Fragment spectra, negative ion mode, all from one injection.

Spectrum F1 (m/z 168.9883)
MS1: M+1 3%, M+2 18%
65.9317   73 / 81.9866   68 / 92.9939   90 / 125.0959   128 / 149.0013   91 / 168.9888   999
Reads as inorganic or metal-containing ion. This scan alone may not settle the call. (p = 0.78). It comes off at 602 s. CE 30.

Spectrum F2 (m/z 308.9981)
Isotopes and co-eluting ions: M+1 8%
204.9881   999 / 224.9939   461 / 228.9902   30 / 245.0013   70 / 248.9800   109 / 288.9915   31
Ion C7H5F7NaO4-, likely [M-H+HCOONa]- of C6H5F7O2; structure open. This ion alone may not settle the call. (p = 0.85). It comes off at 605 s. CE 30.
Peak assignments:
224.9939 C6H3F5NaO2- (loss of CH2F2O2)

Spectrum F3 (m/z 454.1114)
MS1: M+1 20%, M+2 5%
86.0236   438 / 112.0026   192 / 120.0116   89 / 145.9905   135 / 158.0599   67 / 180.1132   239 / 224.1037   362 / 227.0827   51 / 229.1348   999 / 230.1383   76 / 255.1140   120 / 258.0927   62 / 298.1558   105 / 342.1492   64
Ion formula probably C19H24N3O6S2-. (p = 0.59). It comes off at 607 s. CE 30.
Peak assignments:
86.0236 C3H4NO2-
112.0026 C4H2NO3-
120.0116 C3H6NO2S-
145.9905 C4H4NO3S-
158.0599 C10H8NO-
180.1132 C9H14N3O-
224.1037 C12H16O4-•

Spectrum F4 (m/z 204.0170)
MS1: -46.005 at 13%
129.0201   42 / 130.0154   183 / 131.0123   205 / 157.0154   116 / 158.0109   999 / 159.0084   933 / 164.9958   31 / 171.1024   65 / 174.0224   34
Neutral losses: CH2O2 to 158.0109, C2H2O3 to 130.0154. Formula: undetermined. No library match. It comes off at 608 s. CE 30.

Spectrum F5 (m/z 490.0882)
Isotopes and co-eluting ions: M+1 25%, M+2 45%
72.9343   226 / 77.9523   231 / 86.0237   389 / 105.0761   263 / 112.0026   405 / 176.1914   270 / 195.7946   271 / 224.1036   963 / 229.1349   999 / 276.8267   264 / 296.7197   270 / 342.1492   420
Ranked ion formulas (unconfirmed): C15H26NO13P2- (score 0.22, explains 52%). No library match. It comes off at 610 s. CE 30.

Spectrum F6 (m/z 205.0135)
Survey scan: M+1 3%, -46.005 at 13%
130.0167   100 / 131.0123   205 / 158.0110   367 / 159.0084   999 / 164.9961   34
Ion formula probably C10H5O5-. This ion alone may not settle the call. (p = 0.73). It comes off at 613 s. CE 30.

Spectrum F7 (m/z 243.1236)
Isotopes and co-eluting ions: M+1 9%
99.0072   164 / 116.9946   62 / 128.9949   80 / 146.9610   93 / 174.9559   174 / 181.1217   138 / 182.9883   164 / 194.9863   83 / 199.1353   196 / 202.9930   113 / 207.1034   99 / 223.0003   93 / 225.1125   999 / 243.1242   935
Ranked ion formulas (unconfirmed): C12H19O5- (score 0.96, explains 28%). If right, neutral C12H20O5, [M-H]-. If C12H19O5-: main product ions: 225.1125 C12H17O4-, 181.1217 C11H17O2-, 99.0072 C4H3O3-. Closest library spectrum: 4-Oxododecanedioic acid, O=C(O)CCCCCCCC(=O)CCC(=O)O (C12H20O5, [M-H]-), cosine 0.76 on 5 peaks; too weak to name it. It comes off at 613 s. CE 30.

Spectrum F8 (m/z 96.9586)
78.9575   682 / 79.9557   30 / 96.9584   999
Reads as inorganic or metal-containing ion. (p = 0.65). It comes off at 623 s. CE 30.

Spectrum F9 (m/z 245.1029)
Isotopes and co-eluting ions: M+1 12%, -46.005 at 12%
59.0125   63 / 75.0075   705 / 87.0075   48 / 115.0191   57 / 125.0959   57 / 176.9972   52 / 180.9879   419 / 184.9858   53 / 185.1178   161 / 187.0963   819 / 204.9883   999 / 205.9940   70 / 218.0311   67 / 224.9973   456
Ion formula probably C11H17O6-. It comes off at 627 s. CE 30.

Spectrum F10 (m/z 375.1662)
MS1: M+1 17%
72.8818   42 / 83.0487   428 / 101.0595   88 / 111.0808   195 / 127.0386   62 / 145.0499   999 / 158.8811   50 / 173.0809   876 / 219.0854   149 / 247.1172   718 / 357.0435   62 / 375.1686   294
Ion formula probably C17H27O9-. It comes off at 631 s. CE 30.
Peak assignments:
83.0487 C5H7O-
101.0595 C5H9O2-
111.0808 C7H11O-
127.0386 C6H7O3-
145.0499 C6H9O4-
173.0809 C8H13O4-
219.0854 C9H15O6-
247.1172 C11H19O6-

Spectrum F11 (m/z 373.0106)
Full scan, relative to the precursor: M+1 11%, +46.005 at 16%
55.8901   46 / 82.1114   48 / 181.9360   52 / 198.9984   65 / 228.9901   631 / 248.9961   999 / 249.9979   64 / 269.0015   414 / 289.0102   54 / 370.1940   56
Reads as metal adduct ion. (p = 0.55). It comes off at 634 s. CE 30.

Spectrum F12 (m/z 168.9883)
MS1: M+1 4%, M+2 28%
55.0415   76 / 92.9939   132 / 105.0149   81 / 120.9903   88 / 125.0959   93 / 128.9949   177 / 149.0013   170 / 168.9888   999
Reads as inorganic or metal-containing ion. This scan alone may not settle the call. (p = 0.78). It comes off at 634 s. CE 30.

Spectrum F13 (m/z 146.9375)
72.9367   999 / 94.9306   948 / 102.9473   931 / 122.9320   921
Reads as inorganic or metal-containing ion. (p = 0.65). It comes off at 638 s. CE 30.

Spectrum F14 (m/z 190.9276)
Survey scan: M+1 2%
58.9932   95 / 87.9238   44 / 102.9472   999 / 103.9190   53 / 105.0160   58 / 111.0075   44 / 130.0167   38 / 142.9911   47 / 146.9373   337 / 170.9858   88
Reads as inorganic or metal-containing ion. (p = 0.80). It comes off at 642 s. CE 30.

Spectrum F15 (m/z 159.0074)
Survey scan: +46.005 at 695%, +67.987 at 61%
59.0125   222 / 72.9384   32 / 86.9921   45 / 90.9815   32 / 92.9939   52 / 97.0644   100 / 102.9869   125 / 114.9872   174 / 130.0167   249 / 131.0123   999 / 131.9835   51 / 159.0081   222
Ion C9H3O3-, likely [M-H]- of C9H4O3; structure open. (p = 0.83). It comes off at 643 s. CE 30.

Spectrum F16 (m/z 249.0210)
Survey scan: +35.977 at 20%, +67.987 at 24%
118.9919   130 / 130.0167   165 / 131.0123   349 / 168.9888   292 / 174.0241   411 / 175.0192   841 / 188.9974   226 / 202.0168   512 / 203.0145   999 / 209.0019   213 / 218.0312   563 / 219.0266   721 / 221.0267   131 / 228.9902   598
Neutral losses: CH2O2 to 203.0145, C2H4O2 to 188.9974, C2H2O3 to 175.0192. Formula: undetermined. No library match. It comes off at 649 s. CE 30.

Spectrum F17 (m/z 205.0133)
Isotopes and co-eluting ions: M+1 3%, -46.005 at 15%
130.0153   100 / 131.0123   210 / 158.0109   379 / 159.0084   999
Ion formula probably C10H5O5-. This ion alone may not settle the call. (p = 0.68). It comes off at 656 s. CE 30.

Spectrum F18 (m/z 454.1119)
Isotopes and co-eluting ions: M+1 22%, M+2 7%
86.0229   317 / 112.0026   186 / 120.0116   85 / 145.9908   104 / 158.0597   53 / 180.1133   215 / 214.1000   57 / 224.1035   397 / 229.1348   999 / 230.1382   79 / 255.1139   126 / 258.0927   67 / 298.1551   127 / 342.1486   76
Ion formula probably C19H24N3O6S2-. It comes off at 656 s. CE 30.

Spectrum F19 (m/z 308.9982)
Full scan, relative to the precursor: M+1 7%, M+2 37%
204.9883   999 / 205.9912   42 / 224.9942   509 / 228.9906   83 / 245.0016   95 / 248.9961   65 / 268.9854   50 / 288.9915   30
Ion formula probably C7H5F7NaO4-. This ion alone may not settle the call. (p = 0.73). It comes off at 657 s. CE 30.
Peak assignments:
224.9942 C6H3F5NaO2- (loss of CH2F2O2)
248.9961 C7H3F6O3- (loss of H2FNaO)

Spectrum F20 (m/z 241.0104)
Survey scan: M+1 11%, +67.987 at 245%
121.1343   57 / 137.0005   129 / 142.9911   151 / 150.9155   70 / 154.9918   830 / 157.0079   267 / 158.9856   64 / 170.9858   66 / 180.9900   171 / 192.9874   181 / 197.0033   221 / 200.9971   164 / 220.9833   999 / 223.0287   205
Ion formula probably C6H4F7O2-. (p = 0.81). It comes off at 658 s. CE 30.
Peak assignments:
137.0005 C5HF4-
142.9911 C4F5- (loss of C2H4F2O2)
157.0079 C5H2F5- (loss of CH2F2O2)
158.9856 C4F5O- (loss of C2H4F2O)
170.9858 C5F5O- (loss of CH4F2O)
192.9874 C5F7- (loss of CH4O2)
197.0033 C4H3F6O2- (loss of C2HF)

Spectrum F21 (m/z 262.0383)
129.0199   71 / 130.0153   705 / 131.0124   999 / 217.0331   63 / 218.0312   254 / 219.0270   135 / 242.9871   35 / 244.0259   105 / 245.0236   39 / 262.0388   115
Reads as metal adduct ion. (p = 0.60). It comes off at 659 s. CE 30.

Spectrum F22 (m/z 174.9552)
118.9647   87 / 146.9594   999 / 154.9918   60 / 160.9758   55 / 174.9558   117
Likely calcium adduct ion: CaC3H3O6-. This scan alone may not settle the call. (p = 0.86). It comes off at 662 s. CE 30.

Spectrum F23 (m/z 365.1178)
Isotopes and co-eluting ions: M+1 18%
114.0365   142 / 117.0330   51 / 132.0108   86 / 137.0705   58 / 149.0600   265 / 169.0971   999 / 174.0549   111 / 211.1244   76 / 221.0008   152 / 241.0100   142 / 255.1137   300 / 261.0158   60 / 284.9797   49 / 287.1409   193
[M-H]- of C17H22N2O5S; best candidate, uncertain: COC(=O)C(NC(=O)Cc1ccccc1)C1NC(C(=O)O)C(C)(C)S1. (p = 0.54). It comes off at 663 s. CE 30.
Peak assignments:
114.0365 C5H8NS-
117.0330 C8H5O-
132.0108 C4H6NO2S-
137.0705 C7H9N2O-
149.0600 C9H9O2-
169.0971 C8H13N2O2-
174.0549 C10H8NO2-
221.0008 C9H5N2O3S-
Structure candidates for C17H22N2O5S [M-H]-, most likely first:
COC(=O)C(NC(=O)Cc1ccccc1)C1NC(C(=O)O)C(C)(C)S1: 0.54
COC(=O)C(=CNC(C(=O)O)C(C)(C)S)NC(=O)Cc1ccccc1: 0.06
none of these: 0.40

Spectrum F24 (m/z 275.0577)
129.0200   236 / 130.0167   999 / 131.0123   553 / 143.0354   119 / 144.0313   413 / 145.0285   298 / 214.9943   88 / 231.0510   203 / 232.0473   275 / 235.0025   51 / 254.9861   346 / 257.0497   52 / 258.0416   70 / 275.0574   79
Likely nickel adduct ion: NiC12H15N3O-. (p = 0.51). It comes off at 665 s. CE 30.

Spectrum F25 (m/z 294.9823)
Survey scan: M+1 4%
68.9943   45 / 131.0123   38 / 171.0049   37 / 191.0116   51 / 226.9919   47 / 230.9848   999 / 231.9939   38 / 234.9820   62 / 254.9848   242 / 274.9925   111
Reads as inorganic or metal-containing ion. (p = 0.80). It comes off at 672 s. CE 30.

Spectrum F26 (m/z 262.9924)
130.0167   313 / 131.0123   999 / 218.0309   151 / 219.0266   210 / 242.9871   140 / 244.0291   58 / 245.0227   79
Ion formula probably C6H3F7NaO2-. This ion alone may not settle the call. It comes off at 676 s. CE 30.

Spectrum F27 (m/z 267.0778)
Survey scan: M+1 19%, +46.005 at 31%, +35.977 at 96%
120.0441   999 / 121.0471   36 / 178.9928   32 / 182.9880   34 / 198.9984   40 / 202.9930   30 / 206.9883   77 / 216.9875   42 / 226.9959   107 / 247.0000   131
[M-H]- of C15H12N2O3; best candidate, uncertain: N-(benzoylcarbamoyl)benzamide, O=C(NC(=O)c1ccccc1)NC(=O)c1ccccc1. (p = 0.54). It comes off at 678 s. CE 30.
Peak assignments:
120.0441 C7H6NO-
Structure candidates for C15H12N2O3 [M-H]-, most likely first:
N-(benzoylcarbamoyl)benzamide, O=C(NC(=O)c1ccccc1)NC(=O)c1ccccc1: 0.54
none of these: 0.46

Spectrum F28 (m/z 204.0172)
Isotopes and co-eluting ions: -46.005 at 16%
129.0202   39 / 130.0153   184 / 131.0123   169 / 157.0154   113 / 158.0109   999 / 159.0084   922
Neutral losses: CH2O2 to 158.0109, C2H2O3 to 130.0153. Ranked ion formulas (unconfirmed): C5H7N3O4P- (score 0.17, explains 57%); C6H7ClN3O3- (score 0.17, explains 55%). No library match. It comes off at 682 s. CE 30.

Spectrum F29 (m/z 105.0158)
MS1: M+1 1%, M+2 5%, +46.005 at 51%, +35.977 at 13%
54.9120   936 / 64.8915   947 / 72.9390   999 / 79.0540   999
Reads as inorganic or metal-containing ion. (p = 0.65). It comes off at 684 s. CE 30.

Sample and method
Sample origin: Homo sapiens
Instrument: Agilent 6545 QTOF
Run details: genotype: control (empty vector); strain: MDA-MB-231; extract: 80% methanol; material: breast cancer cells; chromatography: Reversed phase; Agilent InfityLab Poroshell 120 SB-C18 (100 x 2.1mm, 2.7um)
Study: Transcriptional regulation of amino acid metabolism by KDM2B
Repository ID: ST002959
